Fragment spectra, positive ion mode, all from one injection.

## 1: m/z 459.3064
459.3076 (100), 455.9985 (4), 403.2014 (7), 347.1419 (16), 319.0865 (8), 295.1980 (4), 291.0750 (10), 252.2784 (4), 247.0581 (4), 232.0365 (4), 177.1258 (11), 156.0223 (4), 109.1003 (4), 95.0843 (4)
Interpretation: Ion formula probably C26H44NaO5+. This ion alone may not settle the call. Retention 1284 s.

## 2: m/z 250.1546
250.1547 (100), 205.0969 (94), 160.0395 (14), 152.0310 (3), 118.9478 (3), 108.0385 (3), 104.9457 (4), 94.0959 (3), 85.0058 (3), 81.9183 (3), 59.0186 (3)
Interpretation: [M+H]+ of C13H19N3O2, probably Amidantel, COCC(=O)Nc1ccc(N=C(C)N(C)C)cc1. Retention 1294 s.
Chance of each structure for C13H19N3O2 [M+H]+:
- Amidantel, COCC(=O)Nc1ccc(N=C(C)N(C)C)cc1 76%
- other 24%
Peaks:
- m/z 205.0969 C11H13N2O2+ (C2H7N lost)
- m/z 250.1547 precursor

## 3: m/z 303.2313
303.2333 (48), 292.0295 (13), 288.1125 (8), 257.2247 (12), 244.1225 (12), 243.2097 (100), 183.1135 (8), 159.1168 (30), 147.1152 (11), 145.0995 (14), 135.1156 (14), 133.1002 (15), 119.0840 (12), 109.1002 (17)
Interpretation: C20H31O2+; most likely C20H30O2 as [M+H]+. No structure assigned. Retention 1237 s.
Peaks:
- m/z 109.1002 C8H13+ (C12H18O2 lost)
- m/z 133.1002 C10H13+ (C10H18O2 lost)
- m/z 135.1156 C10H15+ (C10H16O2 lost)
- m/z 159.1168 C12H15+ (C8H16O2 lost)
- m/z 243.2097 C18H27+ (C2H4O2 lost)
- m/z 303.2333 precursor

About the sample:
Source given for the study: environmental samples
Instrument: Q Exactive
Preparation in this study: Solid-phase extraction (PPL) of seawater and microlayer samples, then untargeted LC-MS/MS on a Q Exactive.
Material: dissolved organic matter
Extract: solid-phase extraction (PPL)
Setting: seaspray mesocosm
Title: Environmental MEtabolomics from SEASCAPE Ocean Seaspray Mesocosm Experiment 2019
